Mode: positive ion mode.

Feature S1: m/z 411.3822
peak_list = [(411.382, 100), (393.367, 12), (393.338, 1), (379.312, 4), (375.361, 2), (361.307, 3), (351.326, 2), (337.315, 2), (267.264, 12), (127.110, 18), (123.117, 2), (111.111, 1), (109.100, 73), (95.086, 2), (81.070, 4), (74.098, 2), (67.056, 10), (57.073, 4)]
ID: Ion formula C26H51O3+; adduct and structure open. Likely class: Fatty Acyls. A better scan would help confirm this. (p = 0.90). Observed at 4.6 min.
Peak formulas, by exact mass: 81.070 C6H9+ | 109.100 C8H13+ | 411.382 C26H51O3+ precursor

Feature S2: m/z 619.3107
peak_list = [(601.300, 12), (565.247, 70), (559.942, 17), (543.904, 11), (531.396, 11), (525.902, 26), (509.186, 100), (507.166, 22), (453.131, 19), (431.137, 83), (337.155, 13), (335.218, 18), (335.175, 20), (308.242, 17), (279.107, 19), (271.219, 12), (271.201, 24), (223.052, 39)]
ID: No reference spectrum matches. No confident formula. Precursor loses H2O to 601.300. Observed at 4.7 min.

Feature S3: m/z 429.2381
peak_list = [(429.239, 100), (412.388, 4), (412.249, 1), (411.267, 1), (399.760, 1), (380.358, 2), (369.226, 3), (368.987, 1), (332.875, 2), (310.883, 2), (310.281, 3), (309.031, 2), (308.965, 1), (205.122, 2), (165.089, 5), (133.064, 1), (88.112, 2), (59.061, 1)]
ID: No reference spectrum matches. No confident formula. Low-mass fragments fit 88.112 C5H14N+, 59.061 C2H7N2+. Observed at 5.1 min.

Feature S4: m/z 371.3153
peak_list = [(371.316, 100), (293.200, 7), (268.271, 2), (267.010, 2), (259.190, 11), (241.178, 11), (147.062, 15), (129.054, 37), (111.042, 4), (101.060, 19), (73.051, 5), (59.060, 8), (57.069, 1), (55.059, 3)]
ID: Ion formula C22H43O4+; adduct and structure open. A better scan would help confirm this. (p = 0.90). Observed at 5.2 min.
Peak formulas, by exact mass: 101.060 C5H9O2+ | 129.054 C6H9O3+ | 241.178 C14H25O3+ | 259.190 C14H27O4+ | 371.316 C22H43O4+ precursor

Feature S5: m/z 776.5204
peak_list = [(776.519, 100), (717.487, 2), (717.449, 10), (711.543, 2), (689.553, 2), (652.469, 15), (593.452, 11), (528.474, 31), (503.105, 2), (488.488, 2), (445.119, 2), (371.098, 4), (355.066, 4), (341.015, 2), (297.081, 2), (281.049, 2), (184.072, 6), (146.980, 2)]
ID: Tentatively the lipid PC 34:4 (C42H76NO8P, [M+Na]+). (p = 0.66). Observed at 5.6 min.
Peak formulas, by exact mass: 717.449 C39H67NaO8P+ (loss of C3H9N) | 717.487 C42H70O7P+ (loss of H6NNaO) | 776.519 C42H76NNaO8P+ precursor

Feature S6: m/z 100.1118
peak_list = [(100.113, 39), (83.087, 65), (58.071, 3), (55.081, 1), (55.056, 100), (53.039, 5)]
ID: Ion formula probably C6H14N+. A better scan would help confirm this. Observed at 5.8 min.

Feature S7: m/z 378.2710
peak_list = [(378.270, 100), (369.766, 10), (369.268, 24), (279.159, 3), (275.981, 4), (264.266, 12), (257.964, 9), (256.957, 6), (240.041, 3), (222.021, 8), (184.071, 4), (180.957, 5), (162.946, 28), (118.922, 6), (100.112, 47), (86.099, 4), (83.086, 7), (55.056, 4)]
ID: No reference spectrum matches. No confident formula. Low-mass fragments fit 100.112 C6H14N+, 83.086 C6H11+. Observed at 6.3 min.

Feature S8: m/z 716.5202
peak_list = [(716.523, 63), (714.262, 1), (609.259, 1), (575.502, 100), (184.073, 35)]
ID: Ion formula probably C39H75NO8P+. (p = 0.87). Observed at 6.4 min.
Peak formulas, by exact mass: 184.073 C5H15NO4P+ | 575.502 C37H67O4+ | 716.523 C39H75NO8P+ precursor

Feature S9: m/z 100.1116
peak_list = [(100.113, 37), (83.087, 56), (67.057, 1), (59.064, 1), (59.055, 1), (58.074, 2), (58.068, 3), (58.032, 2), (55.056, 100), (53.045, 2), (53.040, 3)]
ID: Ion formula C6H14N+; adduct and structure open. A better scan would help confirm this. Much of the strong signal is not assigned to this ion. Observed at 8.0 min.

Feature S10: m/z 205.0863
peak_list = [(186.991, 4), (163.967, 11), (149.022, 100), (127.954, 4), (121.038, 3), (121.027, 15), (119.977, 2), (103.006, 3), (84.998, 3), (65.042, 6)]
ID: Likely Monobutyl phthalate, CCCCOC(=O)c1ccccc1C(=O)O or a close isomer (C12H14O4, [M+H-H2O]+). Likely class: Benzene and substituted derivatives. (p = 0.82). Observed at 8.0 min.
Peak formulas, by exact mass: 121.027 C7H5O2+ (loss of C5H8O) | 149.022 C8H5O3+ (loss of C4H8)
Chance of each structure for C12H14O4 [M+H-H2O]+: Monobutyl phthalate, CCCCOC(=O)c1ccccc1C(=O)O 39% | not listed 61%

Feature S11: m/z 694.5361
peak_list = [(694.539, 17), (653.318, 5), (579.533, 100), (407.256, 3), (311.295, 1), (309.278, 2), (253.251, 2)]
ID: Ion formula C37H77NO8P+; adduct and structure open. Observed at 8.4 min.

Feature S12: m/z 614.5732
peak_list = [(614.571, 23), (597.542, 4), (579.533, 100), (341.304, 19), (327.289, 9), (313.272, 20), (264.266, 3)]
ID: Likely formula C37H72O5 ([M+NH4]+, ion C37H76NO5+). Likely class: Glycerolipids. (p = 0.91). Observed at 8.4 min.
Peak formulas, by exact mass: 313.272 C19H37O3+ | 327.289 C20H39O3+ | 341.304 C21H41O3+ | 579.533 C37H71O4+ (loss of H2O + NH3) | 614.571 C37H76NO5+ precursor

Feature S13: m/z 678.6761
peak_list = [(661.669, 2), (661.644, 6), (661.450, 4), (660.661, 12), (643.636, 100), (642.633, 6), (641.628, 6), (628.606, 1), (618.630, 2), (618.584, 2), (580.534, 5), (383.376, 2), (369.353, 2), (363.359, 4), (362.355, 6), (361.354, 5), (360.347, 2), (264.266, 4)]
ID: Tentatively the lipid Cer 44:1;O2 (C44H87NO3, [M+H]+). (p = 0.64). Observed at 9.3 min.
Peak formulas, by exact mass: 264.266 C18H34N+ | 643.636 C44H83O2+ (loss of H2O + NH3) | 660.661 C44H86NO2+ (loss of H2O) | 661.644 C44H85O3+ (loss of NH3)

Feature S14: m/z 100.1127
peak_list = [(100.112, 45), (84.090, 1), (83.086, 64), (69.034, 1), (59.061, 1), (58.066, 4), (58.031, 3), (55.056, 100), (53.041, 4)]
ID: Ion formula C6H14N+; adduct and structure open. Observed at 9.8 min.

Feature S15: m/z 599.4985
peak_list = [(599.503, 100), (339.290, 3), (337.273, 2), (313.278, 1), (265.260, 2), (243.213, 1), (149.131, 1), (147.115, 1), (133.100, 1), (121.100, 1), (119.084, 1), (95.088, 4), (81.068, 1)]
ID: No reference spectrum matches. No confident formula. Low-mass fragments fit 149.131 C11H17+, 121.100 C9H13+. Observed at 9.8 min.

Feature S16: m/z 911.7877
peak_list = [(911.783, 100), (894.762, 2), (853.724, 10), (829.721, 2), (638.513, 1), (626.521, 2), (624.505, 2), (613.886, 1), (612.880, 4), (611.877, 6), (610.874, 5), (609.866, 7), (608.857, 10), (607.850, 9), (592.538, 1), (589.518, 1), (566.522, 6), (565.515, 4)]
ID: Ion formula C58H104NO6+; adduct and structure open. What was isolated is the M+1 isotope of that ion. Observed at 10.3 min.

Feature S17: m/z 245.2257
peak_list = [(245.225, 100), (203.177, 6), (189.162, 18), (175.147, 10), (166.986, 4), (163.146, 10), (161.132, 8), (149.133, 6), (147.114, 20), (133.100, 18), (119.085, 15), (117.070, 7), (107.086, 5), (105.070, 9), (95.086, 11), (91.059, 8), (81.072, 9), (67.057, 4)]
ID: Ion formula C18H29+; adduct and structure open. (p = 1.00). Observed at 10.7 min.
Peak formulas, by exact mass: 95.086 C7H11+ | 105.070 C8H9+ | 107.086 C8H11+ | 117.070 C9H9+ | 119.085 C9H11+ | 133.100 C10H13+ | 149.133 C11H17+ (loss of C7H12) | 161.132 C12H17+ (loss of C6H12) | 175.147 C13H19+ (loss of C5H10) | 189.162 C14H21+ (loss of C4H8) | 203.177 C15H23+ (loss of C3H6) | 245.225 C18H29+ precursor
Chance of each structure for C18H30O [M+H-H2O]+: octadeca-7,9,12,15-tetraen-6-ol, CCC=CCC=CCC=CC=CC(O)CCCCC 44% | octadeca-3,6,10,12-tetraen-9-ol, CCC=CCC=CCC(O)C=CC=CCCCCC 6% | octadeca-4,6,9,12-tetraen-3-ol, CCCCCC=CCC=CCC=CC=CC(O)CC 4% | not listed 46%

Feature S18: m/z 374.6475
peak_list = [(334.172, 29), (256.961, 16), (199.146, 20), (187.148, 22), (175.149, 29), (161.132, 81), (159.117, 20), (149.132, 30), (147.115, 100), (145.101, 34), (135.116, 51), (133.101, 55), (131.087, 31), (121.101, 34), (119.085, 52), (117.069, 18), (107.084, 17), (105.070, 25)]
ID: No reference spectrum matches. No confident formula. Low-mass fragments fit 161.132 C12H17+, 159.117 C12H15+, 149.132 C11H17+, 145.101 C11H13+, 135.116 C10H15+, 133.101 C10H13+, 121.101 C9H13+, 119.085 C9H11+, 117.069 C9H9+, 105.070 C8H9+. Observed at 10.7 min.

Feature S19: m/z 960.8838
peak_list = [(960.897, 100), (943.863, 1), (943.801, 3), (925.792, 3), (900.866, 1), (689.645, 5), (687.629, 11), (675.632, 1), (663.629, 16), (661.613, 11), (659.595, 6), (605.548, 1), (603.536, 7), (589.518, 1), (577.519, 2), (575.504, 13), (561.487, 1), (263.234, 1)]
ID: Ion formula probably C61H116NO6+. Observed at 11.3 min.

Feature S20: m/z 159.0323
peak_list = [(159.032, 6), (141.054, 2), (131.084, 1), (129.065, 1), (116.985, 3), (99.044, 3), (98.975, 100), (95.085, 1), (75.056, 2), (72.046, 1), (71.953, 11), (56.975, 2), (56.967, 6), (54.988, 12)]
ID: Reads as inorganic or metal-containing ion. (p = 0.80). Observed at 11.5 min.

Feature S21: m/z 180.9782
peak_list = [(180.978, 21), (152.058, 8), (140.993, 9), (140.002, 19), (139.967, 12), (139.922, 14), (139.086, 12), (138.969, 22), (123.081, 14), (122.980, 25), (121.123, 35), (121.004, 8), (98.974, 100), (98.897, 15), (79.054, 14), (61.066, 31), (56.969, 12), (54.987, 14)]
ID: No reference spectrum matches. No confident formula. Observed at 11.6 min.

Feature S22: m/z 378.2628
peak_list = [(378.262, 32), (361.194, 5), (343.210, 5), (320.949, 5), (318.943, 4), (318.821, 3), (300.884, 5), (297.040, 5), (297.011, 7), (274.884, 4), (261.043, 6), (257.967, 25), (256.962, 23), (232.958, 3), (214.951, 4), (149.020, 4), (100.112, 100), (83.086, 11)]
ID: Likely formula C22H35NO4 ([M+H]+, ion C22H36NO4+). (p = 0.80). Observed at 11.7 min.
Peak formulas, by exact mass: 83.086 C6H11+ | 100.112 C6H14N+ | 378.262 C22H36NO4+ precursor

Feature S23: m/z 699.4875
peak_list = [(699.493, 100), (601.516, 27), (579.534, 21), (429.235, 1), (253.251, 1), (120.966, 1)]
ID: Likely formula C37H73O8P ([M+Na]+, ion C37H73NaO8P+). (p = 0.80). Observed at 12.3 min.
Peak formulas, by exact mass: 429.235 C20H39NaO6P+ | 579.534 C35H72NaO4+ | 601.516 C37H70NaO4+ (loss of H3PO4) | 699.493 C37H73NaO8P+ precursor

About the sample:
Organism or sample type: Ovis aries
Sample: dose: high; material: plasma; treatment: gestational BPA
Title: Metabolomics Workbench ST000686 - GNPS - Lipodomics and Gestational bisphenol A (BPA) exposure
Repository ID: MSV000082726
